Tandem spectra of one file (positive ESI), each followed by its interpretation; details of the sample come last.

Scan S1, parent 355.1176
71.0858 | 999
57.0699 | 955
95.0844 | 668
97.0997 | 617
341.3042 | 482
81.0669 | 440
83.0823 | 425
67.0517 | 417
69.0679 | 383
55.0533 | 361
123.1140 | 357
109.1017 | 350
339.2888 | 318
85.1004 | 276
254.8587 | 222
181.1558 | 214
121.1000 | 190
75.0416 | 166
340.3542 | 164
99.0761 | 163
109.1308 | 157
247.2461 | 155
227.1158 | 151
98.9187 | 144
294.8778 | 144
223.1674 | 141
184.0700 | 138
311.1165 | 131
Fragments: 95.0844 C7H11+, 71.0858 C5H11+, 57.0699 C4H9+, 55.0533 C4H7+. Ion formula probably C20H19O6+. Much of the strong signal is not assigned to this ion. Retention time: 23.0 min.

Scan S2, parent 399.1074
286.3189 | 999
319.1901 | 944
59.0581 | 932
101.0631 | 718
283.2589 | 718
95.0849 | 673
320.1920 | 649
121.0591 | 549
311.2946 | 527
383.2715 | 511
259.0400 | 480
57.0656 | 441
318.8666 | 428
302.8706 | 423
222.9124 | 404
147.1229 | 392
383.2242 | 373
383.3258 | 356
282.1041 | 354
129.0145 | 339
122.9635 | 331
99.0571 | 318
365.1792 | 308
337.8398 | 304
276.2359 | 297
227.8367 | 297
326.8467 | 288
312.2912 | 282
Low-mass fragments fit 147.1229 C5H15N4O+, 95.0849 C7H11+. Retention time: 23.0 min.

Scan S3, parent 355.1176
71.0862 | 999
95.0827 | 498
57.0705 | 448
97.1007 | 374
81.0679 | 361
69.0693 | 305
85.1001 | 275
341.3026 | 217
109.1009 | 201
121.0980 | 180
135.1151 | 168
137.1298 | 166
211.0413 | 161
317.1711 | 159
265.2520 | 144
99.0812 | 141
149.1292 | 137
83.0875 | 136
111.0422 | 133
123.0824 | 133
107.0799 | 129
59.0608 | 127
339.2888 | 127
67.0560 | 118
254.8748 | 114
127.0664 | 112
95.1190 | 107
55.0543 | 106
Fragment formulas: 71.0862 C5H11+, 69.0693 C5H9+, 57.0705 C4H9+. Ion formula probably C20H19O6+. Much of the strong signal is not assigned to this ion. Retention time: 23.0 min.

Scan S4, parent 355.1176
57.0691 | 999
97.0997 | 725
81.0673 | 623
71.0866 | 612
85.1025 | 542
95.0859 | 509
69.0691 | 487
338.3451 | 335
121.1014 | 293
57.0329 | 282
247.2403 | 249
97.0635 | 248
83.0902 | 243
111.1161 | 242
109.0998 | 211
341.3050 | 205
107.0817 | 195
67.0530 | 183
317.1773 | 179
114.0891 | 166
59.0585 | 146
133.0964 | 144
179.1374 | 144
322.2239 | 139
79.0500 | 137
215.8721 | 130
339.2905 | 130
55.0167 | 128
Fragments: 95.0859 C7H11+, 57.0691 C4H9+. Ion formula probably C20H19O6+. Retention time: 23.1 min.

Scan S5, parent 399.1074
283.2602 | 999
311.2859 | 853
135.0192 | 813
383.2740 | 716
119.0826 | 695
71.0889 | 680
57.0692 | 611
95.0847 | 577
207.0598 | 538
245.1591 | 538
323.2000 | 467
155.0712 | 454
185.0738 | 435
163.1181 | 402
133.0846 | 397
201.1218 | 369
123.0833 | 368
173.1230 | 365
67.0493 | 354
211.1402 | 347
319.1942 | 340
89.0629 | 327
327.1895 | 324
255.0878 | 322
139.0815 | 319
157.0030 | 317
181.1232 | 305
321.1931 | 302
Low-mass fragments fit 95.0847 C7H11+, 57.0692 C4H9+. Retention time: 23.1 min.

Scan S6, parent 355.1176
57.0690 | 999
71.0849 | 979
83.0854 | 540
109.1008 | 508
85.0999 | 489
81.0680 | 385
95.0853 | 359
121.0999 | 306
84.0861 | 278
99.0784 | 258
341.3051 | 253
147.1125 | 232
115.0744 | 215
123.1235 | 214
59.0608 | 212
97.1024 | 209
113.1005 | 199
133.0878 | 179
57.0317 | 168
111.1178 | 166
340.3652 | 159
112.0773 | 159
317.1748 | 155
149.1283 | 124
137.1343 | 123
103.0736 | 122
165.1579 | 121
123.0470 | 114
Ion formula probably C20H19O6+. Retention time: 23.1 min.

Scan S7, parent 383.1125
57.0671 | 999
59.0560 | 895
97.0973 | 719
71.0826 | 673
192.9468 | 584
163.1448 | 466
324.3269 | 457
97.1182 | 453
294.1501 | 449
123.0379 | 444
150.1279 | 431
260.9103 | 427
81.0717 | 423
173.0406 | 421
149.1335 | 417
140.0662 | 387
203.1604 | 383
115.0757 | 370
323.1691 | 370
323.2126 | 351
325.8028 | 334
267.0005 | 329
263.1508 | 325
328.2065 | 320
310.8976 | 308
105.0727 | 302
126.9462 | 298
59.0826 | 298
Ion formula probably C21H19O7+. Much of the strong signal is not assigned to this ion. Retention time: 23.2 min.

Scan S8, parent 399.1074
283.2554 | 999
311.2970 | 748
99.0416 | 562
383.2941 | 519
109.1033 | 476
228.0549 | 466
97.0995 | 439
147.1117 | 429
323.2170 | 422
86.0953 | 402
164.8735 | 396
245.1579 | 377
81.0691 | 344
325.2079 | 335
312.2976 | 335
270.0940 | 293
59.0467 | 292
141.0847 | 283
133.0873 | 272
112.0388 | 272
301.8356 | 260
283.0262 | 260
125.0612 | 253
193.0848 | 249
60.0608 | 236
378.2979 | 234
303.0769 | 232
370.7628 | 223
Low-mass fragments fit 147.1117 C6H15N2O2+, 112.0388 C5H6NO2+, 86.0953 C5H12N+, 81.0691 C6H9+. Retention time: 23.2 min.

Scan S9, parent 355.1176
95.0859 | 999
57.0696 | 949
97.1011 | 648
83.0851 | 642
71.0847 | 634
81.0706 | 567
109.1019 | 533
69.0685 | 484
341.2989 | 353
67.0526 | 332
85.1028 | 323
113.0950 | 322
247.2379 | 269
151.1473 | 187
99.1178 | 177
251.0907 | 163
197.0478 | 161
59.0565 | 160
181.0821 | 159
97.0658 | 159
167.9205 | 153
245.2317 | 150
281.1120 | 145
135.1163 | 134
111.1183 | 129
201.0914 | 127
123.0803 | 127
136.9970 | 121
Main product ions: 251.0907 C13H15O5+, 95.0859 C7H11+, 83.0851 C6H11+, 81.0706 C6H9+, 71.0847 C5H11+, 57.0696 C4H9+. Ion formula probably C20H19O6+. Retention time: 23.2 min.

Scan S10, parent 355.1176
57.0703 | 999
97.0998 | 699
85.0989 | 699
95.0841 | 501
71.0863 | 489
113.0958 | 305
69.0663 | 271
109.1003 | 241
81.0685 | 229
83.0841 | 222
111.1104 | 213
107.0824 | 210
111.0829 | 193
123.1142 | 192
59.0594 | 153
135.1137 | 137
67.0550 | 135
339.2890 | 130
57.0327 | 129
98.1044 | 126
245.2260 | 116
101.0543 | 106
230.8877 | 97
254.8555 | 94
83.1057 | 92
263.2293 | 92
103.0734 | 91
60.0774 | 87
Fragment formulas: 109.1003 C8H13+, 71.0863 C5H11+, 67.0550 C5H7+, 57.0703 C4H9+, 57.0327 C3H5O+. Ion formula probably C20H19O6+. Retention time: 23.3 min.

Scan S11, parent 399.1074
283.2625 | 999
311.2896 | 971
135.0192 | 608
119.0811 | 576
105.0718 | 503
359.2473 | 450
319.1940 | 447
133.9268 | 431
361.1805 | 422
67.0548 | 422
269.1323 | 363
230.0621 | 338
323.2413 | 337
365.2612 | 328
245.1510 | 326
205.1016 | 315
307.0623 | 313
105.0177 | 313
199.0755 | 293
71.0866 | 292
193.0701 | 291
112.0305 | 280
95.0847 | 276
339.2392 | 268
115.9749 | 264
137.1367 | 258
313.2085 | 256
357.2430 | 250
Low-mass fragments fit 119.0811 C4H11N2O2+, 105.0177 C3H5O4+, 95.0847 C7H11+, 67.0548 C5H7+. Retention time: 23.3 min.

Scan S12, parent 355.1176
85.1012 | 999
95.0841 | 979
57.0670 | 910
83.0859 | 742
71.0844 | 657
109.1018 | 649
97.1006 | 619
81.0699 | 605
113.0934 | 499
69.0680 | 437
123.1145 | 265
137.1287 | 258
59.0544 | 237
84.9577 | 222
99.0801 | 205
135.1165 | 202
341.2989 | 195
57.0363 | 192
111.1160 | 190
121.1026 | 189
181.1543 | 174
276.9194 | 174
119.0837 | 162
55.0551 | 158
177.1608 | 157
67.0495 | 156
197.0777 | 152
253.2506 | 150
Main product ions: 109.1018 C8H13+, 83.0859 C6H11+, 71.0844 C5H11+. Ion formula probably C20H19O6+. Retention time: 23.3 min.

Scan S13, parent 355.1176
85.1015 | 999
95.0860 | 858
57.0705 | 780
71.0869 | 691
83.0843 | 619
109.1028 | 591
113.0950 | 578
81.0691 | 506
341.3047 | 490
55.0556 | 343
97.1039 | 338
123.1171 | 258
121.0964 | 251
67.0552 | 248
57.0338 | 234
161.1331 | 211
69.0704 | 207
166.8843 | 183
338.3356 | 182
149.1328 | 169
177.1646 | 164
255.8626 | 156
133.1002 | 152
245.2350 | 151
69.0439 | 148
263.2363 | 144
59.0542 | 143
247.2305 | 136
Main product ions: 95.0860 C7H11+, 83.0843 C6H11+, 81.0691 C6H9+, 57.0705 C4H9+. Ion formula probably C20H19O6+. Retention time: 23.4 min.

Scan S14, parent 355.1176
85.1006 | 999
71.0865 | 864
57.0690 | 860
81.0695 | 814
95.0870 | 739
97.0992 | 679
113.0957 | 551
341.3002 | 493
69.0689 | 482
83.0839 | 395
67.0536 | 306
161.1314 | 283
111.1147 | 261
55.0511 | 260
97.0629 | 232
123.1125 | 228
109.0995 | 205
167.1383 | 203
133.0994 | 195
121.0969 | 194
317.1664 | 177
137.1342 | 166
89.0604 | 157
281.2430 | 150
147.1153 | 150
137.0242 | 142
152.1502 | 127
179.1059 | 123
Assigned ions: 81.0695 C6H9+, 69.0689 C5H9+, 67.0536 C5H7+, 57.0690 C4H9+. Ion formula probably C20H19O6+. Retention time: 23.5 min.

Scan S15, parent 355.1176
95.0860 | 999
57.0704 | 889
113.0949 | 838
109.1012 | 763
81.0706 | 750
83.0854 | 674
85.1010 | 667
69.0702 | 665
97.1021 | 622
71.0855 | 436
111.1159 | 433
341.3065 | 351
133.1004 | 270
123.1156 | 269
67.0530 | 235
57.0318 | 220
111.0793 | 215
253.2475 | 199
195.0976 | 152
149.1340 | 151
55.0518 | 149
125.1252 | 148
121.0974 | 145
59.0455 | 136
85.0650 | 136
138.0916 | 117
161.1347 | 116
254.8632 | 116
Peaks explained: 95.0860 C7H11+, 57.0704 C4H9+. Ion formula probably C20H19O6+. (p = 0.57). Retention time: 23.6 min.

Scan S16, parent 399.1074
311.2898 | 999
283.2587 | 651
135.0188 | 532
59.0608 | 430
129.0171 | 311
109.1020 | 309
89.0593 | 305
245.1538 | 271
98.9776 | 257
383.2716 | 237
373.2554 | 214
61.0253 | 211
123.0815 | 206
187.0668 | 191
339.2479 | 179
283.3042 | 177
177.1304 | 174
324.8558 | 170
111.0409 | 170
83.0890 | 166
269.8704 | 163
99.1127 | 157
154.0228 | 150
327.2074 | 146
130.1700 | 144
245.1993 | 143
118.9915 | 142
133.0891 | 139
Low-mass fragments fit 89.0593 C4H9O2+, 59.0608 C2H7N2+. Possible markers: 89.0593 (polyethylene glycol unit). Retention time: 23.6 min.

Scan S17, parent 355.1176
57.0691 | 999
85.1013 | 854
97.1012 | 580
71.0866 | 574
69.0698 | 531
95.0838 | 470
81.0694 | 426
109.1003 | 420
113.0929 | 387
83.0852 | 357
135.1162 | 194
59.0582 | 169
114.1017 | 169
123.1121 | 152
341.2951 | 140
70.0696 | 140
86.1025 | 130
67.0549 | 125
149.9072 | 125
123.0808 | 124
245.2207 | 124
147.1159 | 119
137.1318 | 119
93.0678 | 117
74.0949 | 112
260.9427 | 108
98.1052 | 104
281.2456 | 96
Ion formula probably C20H19O6+. Retention time: 23.6 min.

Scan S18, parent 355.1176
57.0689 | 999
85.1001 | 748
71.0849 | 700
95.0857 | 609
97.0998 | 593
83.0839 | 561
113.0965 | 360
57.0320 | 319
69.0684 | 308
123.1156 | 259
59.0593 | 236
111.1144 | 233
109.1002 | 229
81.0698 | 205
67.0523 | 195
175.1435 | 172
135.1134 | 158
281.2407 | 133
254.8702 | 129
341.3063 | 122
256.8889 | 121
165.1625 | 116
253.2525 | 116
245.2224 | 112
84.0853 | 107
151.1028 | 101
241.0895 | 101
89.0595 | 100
Main product ions: 71.0849 C5H11+, 57.0689 C4H9+. Ion formula probably C20H19O6+. Retention time: 23.7 min.

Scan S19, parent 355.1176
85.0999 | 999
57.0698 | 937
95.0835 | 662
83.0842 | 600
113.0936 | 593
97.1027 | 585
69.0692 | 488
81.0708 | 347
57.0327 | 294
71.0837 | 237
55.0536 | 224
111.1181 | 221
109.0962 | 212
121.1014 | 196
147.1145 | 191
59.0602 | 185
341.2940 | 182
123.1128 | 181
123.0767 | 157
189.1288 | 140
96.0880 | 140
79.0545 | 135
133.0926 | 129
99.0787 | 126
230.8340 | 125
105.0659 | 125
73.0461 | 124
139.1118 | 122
Low-mass fragments fit 85.0999 C6H13+, 69.0692 C5H9+, 57.0698 C4H9+, 57.0327 C3H5O+, 55.0536 C4H7+. Retention time: 23.7 min.

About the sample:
Organism or sample type: Homo sapiens
Mass spectrometer: 6520 Quadrupole Time-of-Flight LC/MS
Preparation in this study: Curcumin incubated with human liver microsomes in vitro; analysed by LC-QTOF MS on an Agilent 6520.
Study design: In vitro metabolism of curcumin by human liver microsomes, analysed by LC-MS to detect curcumin metabolites.
Setting: in vitro incubation
Treatment: curcumin
Material: human liver microsomes
Dataset: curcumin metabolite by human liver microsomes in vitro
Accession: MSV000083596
